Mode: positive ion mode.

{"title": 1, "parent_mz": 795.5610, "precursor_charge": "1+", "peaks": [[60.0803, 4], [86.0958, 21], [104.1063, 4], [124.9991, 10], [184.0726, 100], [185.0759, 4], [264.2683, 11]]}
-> Tentative composition C42H81N2NaO8P+. Another ion of the same compound would help confirm this. Confidence 0.69. RT 17.0 min.
Annotated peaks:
86.0958 = C5H12N+
104.1063 = C5H14NO+

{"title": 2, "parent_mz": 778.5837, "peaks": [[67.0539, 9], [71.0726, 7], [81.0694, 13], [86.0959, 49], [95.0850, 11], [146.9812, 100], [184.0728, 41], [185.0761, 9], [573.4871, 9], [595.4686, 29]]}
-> Tentative composition C42H83NO9P+. What was isolated is the M+2 isotope of that ion. Confidence 0.52. RT 16.9 min.

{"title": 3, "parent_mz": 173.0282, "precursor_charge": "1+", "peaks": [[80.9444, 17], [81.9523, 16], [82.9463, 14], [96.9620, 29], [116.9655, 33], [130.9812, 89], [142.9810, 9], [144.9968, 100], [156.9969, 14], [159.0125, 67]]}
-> Likely inorganic or metal-containing ion. A better scan would help confirm this. Confidence 0.78. RT 17.0 min.

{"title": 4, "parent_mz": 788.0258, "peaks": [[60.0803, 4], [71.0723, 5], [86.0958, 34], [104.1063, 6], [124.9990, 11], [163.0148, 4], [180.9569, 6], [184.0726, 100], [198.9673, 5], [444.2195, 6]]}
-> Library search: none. No confident formula. Small ions: 104.1063 C5H14NO+, 86.0958 C5H12N+. RT 17.0 min.

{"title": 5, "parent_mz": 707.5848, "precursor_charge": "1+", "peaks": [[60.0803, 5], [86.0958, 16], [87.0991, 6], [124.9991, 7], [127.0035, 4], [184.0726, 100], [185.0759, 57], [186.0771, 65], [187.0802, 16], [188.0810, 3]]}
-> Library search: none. No confident formula. Small ions: 86.0958 C5H12N+, 60.0803 C3H10N+. RT 17.0 min.

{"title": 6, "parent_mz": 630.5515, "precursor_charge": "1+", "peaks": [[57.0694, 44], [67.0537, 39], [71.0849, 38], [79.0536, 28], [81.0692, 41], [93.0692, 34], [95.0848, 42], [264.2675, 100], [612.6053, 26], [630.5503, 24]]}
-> Tentative composition C41H73O4+. What was isolated is the M+1 isotope of that ion. Confidence 0.68. RT 16.9 min.

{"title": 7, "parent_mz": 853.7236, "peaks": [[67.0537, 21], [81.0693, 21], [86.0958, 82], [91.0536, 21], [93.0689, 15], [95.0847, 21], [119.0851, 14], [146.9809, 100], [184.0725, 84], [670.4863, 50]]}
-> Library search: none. No confident formula. Small ions: 119.0851 C9H11+, 95.0847 C7H11+, 93.0689 C7H9+, 91.0536 C7H7+, 86.0958 C5H12N+, 81.0693 C6H9+, 67.0537 C5H7+. Possible markers: 91.0536 (benzyl or tropylium). RT 17.0 min.

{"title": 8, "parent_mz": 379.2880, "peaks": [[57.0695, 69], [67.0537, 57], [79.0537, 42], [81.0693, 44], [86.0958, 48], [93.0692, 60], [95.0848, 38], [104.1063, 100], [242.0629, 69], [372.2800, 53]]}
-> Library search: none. No confident formula. Small ions: 104.1063 C5H14NO+, 95.0848 C7H11+, 93.0692 C7H9+, 86.0958 C5H12N+, 81.0693 C6H9+, 79.0537 C6H7+, 67.0537 C5H7+, 57.0695 C4H9+. Possible markers: 104.1063 (choline). RT 17.0 min.

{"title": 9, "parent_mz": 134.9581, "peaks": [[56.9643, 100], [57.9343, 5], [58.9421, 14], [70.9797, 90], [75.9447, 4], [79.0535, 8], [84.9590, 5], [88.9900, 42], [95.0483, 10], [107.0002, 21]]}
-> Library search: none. No confident formula. RT 17.0 min.

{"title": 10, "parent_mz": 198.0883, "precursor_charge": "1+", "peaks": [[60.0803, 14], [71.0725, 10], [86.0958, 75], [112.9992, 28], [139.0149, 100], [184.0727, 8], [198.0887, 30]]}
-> Composition C6H17NO4P+; not identified further. Confidence 1.00. RT 17.0 min.
Annotated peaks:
60.0803 = C3H10N+
86.0958 = C5H12N+
112.9992 = CH6O4P+
139.0149 = C3H8O4P+
184.0727 = C5H15NO4P+
198.0887 = C6H17NO4P+ (precursor)
Ranked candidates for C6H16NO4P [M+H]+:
0.30 2-[hydroxy(methoxy)phosphoryl]oxyethyl-trimethylazanium, COP(=O)([O-])OCC[N+](C)(C)C
0.70 other

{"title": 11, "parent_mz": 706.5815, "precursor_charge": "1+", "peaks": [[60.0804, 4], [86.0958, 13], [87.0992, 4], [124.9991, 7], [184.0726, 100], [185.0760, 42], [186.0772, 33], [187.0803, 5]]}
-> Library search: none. Formula candidates: C38H81N3O6P+, score 0.08. Small ions: 86.0958 C5H12N+. RT 17.0 min.

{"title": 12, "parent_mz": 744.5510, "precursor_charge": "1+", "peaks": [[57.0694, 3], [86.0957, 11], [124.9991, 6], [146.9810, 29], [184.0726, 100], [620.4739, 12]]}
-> Ion C41H79NO8P+, likely [M+H]+ of C41H78NO8P; structure open. Likely class: Glycerophospholipids. Confidence 0.90. RT 17.0 min.
Annotated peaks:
86.0957 = C5H12N+
124.9991 = C2H6O4P+
184.0726 = C5H15NO4P+

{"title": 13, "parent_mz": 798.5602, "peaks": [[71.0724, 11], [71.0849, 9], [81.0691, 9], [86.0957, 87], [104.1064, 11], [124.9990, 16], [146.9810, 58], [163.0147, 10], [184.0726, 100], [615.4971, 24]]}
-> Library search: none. No confident formula. Small ions: 104.1064 C5H14NO+, 86.0957 C5H12N+, 81.0691 C6H9+, 71.0849 C5H11+. RT 17.0 min.

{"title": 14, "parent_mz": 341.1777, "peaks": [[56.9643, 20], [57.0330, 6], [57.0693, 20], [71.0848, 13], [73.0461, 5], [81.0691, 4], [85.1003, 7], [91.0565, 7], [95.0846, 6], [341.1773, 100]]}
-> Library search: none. No confident formula. Small ions: 95.0846 C7H11+, 85.1003 C6H13+, 81.0691 C6H9+, 71.0848 C5H11+, 57.0693 C4H9+, 57.0330 C3H5O+. RT 17.0 min.

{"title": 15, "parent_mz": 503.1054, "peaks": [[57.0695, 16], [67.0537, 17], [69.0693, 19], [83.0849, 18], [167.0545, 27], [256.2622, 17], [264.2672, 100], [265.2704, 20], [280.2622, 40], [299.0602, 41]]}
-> Likely siloxane background ion. A better scan would help confirm this. Confidence 0.93. RT 17.1 min.

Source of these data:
Organism: Homo sapiens
Mass spectrometer: Orbitrap Fusion Lumos
Study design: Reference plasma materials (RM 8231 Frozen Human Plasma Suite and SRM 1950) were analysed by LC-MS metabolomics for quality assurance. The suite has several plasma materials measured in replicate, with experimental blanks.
Method: C18 HSS T3, positive mode
Material: plasma (NIST SRM 1950)
Extract: cold ethanol protein precipitation
Title: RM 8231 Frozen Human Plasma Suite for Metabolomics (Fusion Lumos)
